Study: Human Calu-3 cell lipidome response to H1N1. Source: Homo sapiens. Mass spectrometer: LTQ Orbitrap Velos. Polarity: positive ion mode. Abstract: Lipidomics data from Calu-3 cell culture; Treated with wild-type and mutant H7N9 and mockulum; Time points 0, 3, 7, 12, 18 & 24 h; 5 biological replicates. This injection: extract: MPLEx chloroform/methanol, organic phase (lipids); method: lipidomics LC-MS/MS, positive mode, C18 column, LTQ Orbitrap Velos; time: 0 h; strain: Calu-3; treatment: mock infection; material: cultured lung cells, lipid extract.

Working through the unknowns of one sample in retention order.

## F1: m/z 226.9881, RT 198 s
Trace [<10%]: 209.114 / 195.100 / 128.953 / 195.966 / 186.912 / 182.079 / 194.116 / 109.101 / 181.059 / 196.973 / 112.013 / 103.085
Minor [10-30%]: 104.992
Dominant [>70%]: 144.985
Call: Reads as salt cluster ion (C4H7O5Na4+).

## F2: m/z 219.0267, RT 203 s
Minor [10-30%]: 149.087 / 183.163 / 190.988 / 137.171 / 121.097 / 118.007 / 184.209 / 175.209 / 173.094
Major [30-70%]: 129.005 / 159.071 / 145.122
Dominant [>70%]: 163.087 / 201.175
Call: Reads as inorganic or metal-containing ion. A better scan would help confirm this.

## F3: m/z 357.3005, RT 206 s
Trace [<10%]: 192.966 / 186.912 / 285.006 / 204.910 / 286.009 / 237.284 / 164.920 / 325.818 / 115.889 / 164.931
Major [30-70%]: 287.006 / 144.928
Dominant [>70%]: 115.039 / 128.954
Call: C21H41O4+; most likely C21H40O4 as [M+H]+. No structure assigned. Much of the strong signal is not assigned to this ion.

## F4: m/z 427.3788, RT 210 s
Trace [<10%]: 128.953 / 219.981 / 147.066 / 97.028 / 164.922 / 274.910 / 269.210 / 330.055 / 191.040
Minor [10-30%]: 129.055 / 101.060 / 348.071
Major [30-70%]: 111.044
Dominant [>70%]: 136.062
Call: Small ions: 136.062 C5H6N5+, 129.055 C6H9O3+, 111.044 C6H7O2+, 101.060 C5H9O2+. Possible markers: 136.062 (protonated adenine). No formula scored well. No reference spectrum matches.

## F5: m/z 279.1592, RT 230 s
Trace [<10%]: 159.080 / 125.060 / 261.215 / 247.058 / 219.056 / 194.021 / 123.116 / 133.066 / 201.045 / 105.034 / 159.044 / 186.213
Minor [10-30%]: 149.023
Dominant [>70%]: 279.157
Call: Ranked ion formulas (unconfirmed): C16H23O4+ (48% of fragment height). The first would be C16H22O4 as [M+H]+. If C16H23O4+: assigned ions: 159.080 C11H11O+, 149.023 C8H5O3+, 125.060 C7H9O2+, 123.116 C9H15+, 105.034 C7H5O+. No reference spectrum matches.

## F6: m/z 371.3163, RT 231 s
Trace [<10%]: 204.033 / 116.968 / 161.988
Minor [10-30%]: 184.889 / 147.065 [C6H11O4+] / 268.263 / 222.042 / 285.011 / 133.086 / 210.051
Major [30-70%]: 101.060 [C5H9O2+] / 195.036
Dominant [>70%]: 111.044 [C6H7O2+] / 129.055 [C6H9O3+]
Call: [M+H]+ of C22H42O4; a weak lead is Di(2-ethylhexyl) adipate, CCCCC(CC)COC(=O)CCCCC(=O)OCC(CC)CCCC or something close to it. Likely class: Fatty Acyls.
Possible structures for C22H42O4 [M+H]+ (probability): Di(2-ethylhexyl) adipate, CCCCC(CC)COC(=O)CCCCC(=O)OCC(CC)CCCC (0.36) | Dioctyl adipate, CCCCCCCCOC(=O)CCCCC(=O)OCCCCCCCC (0.05) | none of these (0.59)

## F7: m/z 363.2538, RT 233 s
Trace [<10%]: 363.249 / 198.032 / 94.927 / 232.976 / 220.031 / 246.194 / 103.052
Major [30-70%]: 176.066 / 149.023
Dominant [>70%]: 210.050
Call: Ion formula probably C22H35O4+. Much of the strong signal is not assigned to this ion.

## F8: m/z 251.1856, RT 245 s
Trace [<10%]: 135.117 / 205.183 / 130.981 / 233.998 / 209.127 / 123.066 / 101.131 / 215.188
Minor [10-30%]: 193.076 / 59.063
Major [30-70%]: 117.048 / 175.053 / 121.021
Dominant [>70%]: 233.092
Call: The ion is C12H27O5+. A better scan would help confirm this. Much of the strong signal is not assigned to this ion.

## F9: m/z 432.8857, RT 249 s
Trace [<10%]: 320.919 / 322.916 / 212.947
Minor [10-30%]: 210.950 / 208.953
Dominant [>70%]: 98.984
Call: Reads as inorganic or metal-containing ion.

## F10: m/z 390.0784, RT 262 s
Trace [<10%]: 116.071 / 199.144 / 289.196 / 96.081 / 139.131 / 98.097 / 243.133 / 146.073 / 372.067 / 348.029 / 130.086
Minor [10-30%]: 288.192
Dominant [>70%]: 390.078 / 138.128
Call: Small ions: 138.128 C9H16N+, 116.071 C5H10NO2+, 96.081 C6H10N+. No formula scored well. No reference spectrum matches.

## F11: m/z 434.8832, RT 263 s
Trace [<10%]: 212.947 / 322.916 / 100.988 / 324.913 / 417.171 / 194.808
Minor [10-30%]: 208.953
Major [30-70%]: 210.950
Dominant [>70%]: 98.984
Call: Reads as inorganic or metal-containing ion.

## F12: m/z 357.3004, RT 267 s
Trace [<10%]: 316.855 / 287.006 / 263.067 / 327.039 / 186.239 / 297.028 / 149.129 / 211.792 / 100.975
Minor [10-30%]: 288.111 / 128.954 / 287.122 / 105.034 [C7H5O+]
Dominant [>70%]: 115.039 [C5H7O3+]
Call: C21H41O4+; most likely C21H40O4 as [M+H]+. No structure assigned. Likely class: Fatty Acyls. A better scan would help confirm this.

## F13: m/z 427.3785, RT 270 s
Trace [<10%]: 147.065 [C6H11O4+] / 269.211 [C16H29O3+] / 136.062 / 305.128 / 164.921 / 128.954 / 106.920 / 161.879 / 186.172 / 231.195 / 278.264
Major [30-70%]: 129.055 [C6H9O3+] / 101.060 [C5H9O2+]
Dominant [>70%]: 111.044 [C6H7O2+]
Call: C26H51O4+; most likely C26H50O4 as [M+H]+. No structure assigned. Likely class: Fatty Acyls.
Possible structures for C26H50O4 [M+H]+ (probability): bis(8-methylnonyl) hexanedioate, CC(C)CCCCCCCOC(=O)CCCCC(=O)OCCCCCCCC(C)C (0.21) | didecyl hexanedioate, CCCCCCCCCCOC(=O)CCCCC(=O)OCCCCCCCCCC (0.08) | bis(5-methyl-2-propan-2-ylhexyl) hexanedioate, CC(C)CCC(COC(=O)CCCCC(=O)OCC(CCC(C)C)C(C)C)C(C)C (0.03) | none of these (0.68)

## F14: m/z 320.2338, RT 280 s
Trace [<10%]: 142.086 [C7H12NO2+] / 238.155 [C12H20N3O2+] / 114.092 / 105.070 / 168.077 / 250.117
Minor [10-30%]: 179.070 / 152.107 [C9H14NO+] / 292.154 / 127.087 [C6H11N2O+] / 320.234 [C18H30N3O2+ (precursor)]
Major [30-70%]: 124.076 [C7H10NO+] / 133.065 [C9H9O+]
Dominant [>70%]: 250.155 [C13H20N3O2+]
Call: Ion formula probably C18H30N3O2+.

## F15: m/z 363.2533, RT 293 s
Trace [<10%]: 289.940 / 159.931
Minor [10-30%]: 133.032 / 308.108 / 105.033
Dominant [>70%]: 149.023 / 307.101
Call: [M+H]+ of C22H34O4; a weak lead is Diheptyl phthalate, CCCCCCCOC(=O)c1ccccc1C(=O)OCCCCCCC or something close to it.

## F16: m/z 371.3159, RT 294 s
Trace [<10%]: 285.009 / 128.953 / 148.189 / 281.992 / 282.264 / 206.878 / 106.847
Minor [10-30%]: 147.065 [C6H11O4+] / 268.264 / 195.035 / 105.034 [C7H5O+]
Major [30-70%]: 101.060 [C5H9O2+]
Dominant [>70%]: 111.044 [C6H7O2+] / 129.055 [C6H9O3+]
Call: Likely Di(2-ethylhexyl) adipate, CCCCC(CC)COC(=O)CCCCC(=O)OCC(CC)CCCC (C22H42O4, [M+H]+). A better scan would help confirm this.
Possible structures for C22H42O4 [M+H]+ (probability): Di(2-ethylhexyl) adipate, CCCCC(CC)COC(=O)CCCCC(=O)OCC(CC)CCCC (0.70) | Dioctyl adipate, CCCCCCCCOC(=O)CCCCC(=O)OCCCCCCCC (0.06) | none of these (0.24)

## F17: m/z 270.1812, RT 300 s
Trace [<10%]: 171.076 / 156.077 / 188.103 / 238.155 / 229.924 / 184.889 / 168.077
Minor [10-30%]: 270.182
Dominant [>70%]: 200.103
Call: Ranked ion formulas (unconfirmed): C13H24N3O3+ (87% of fragment height). The first would be C13H23N3O3 as [M+H]+. If C13H24N3O3+: fragments: 200.103 C8H14N3O3+, 171.076 C7H11N2O3+, 156.077 C6H10N3O2+. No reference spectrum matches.

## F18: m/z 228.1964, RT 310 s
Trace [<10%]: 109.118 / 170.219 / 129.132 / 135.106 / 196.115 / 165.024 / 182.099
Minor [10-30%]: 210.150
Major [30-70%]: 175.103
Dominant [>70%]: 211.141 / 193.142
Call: Ion formula probably C13H26NO2+. A better scan would help confirm this. Much of the strong signal is not assigned to this ion.

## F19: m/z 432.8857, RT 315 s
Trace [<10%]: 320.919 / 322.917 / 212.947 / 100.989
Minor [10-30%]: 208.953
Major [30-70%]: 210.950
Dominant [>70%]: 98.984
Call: Reads as inorganic or metal-containing ion.

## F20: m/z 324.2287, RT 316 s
Trace [<10%]: 105.034 [C7H5O+] / 128.954 / 111.055 [C5H7N2O+]
Minor [10-30%]: 212.175 [C11H22N3O+] / 264.987 / 222.977 / 195.149 [C11H19N2O+] / 131.086 [C10H11+] / 172.111
Major [30-70%]: 113.071 [C5H9N2O+] / 186.088 [C7H12N3O3+] / 254.150 [C12H20N3O3+] / 210.160 [C11H20N3O+]
Dominant [>70%]: 142.098 [C6H12N3O+]
Call: Ion formula probably C17H30N3O3+.

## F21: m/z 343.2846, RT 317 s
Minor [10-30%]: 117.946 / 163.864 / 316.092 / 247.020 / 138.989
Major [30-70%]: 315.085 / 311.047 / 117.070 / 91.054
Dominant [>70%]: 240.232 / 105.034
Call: Small ions: 117.070 C9H9+, 91.054 C7H7+. Possible markers: 91.054 (benzyl or tropylium). No formula scored well. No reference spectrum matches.

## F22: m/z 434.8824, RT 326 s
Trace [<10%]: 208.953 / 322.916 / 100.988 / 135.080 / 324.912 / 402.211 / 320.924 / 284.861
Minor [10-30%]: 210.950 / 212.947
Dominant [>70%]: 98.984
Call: Reads as inorganic or metal-containing ion.

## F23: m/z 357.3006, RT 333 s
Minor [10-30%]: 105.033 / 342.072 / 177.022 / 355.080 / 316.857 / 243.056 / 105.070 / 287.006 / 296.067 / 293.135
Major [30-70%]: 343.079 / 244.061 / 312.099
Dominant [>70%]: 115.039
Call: Ion formula probably C21H41O4+.

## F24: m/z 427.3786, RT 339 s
Trace [<10%]: 147.065 [C6H11O4+] / 269.212 / 136.063 / 259.832 / 222.752 / 111.079 / 186.881 / 406.932 / 138.057 / 380.823 / 169.799
Major [30-70%]: 101.060 [C5H9O2+]
Dominant [>70%]: 111.044 [C6H7O2+] / 129.055 [C6H9O3+]
Call: C26H51O4+; most likely C26H50O4 as [M+H]+. No structure assigned. Likely class: Fatty Acyls.
Possible structures for C26H50O4 [M+H]+ (probability): bis(8-methylnonyl) hexanedioate, CC(C)CCCCCCCOC(=O)CCCCC(=O)OCCCCCCCC(C)C (0.21) | didecyl hexanedioate, CCCCCCCCCCOC(=O)CCCCC(=O)OCCCCCCCCCC (0.08) | bis(5-methyl-2-propan-2-ylhexyl) hexanedioate, CC(C)CCC(COC(=O)CCCCC(=O)OCC(CCC(C)C)C(C)C)C(C)C (0.03) | none of these (0.68)

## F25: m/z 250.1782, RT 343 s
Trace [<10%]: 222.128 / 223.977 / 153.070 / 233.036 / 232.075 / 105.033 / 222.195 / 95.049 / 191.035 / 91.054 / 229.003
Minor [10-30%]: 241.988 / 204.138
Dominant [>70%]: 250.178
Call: The ion is C13H25NNaO2+. Another ion of the same compound would help confirm this.

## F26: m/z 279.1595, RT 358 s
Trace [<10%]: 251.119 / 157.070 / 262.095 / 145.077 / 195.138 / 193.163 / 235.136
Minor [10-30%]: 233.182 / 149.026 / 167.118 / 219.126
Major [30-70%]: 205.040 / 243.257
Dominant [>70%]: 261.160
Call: The ion is C16H23O4+. A better scan would help confirm this. Much of the strong signal is not assigned to this ion.

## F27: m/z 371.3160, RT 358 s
Trace [<10%]: 268.951 / 364.911 / 245.963 / 361.961
Minor [10-30%]: 268.263 / 116.968 / 147.065 [C6H11O4+] / 285.010 / 355.070
Major [30-70%]: 101.060 [C5H9O2+] / 105.034 [C7H5O+]
Dominant [>70%]: 129.055 [C6H9O3+] / 111.044 [C6H7O2+] / 195.036
Call: [M+H]+ of C22H42O4; a weak lead is Di(2-ethylhexyl) adipate, CCCCC(CC)COC(=O)CCCCC(=O)OCC(CC)CCCC or something close to it. Likely class: Fatty Acyls.
Possible structures for C22H42O4 [M+H]+ (probability): Di(2-ethylhexyl) adipate, CCCCC(CC)COC(=O)CCCCC(=O)OCC(CC)CCCC (0.38) | Dioctyl adipate, CCCCCCCCOC(=O)CCCCC(=O)OCCCCCCCC (0.05) | none of these (0.57)

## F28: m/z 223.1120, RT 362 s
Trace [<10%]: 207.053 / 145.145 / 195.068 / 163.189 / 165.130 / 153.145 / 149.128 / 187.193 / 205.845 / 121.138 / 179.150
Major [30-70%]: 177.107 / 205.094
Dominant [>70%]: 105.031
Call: The ion is C16H15O+. A better scan would help confirm this. Much of the strong signal is not assigned to this ion.

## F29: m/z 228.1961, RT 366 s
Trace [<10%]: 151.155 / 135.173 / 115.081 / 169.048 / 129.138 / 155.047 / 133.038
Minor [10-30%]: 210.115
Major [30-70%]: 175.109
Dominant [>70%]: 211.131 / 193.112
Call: The ion is C13H26NO2+. A better scan would help confirm this. Much of the strong signal is not assigned to this ion.
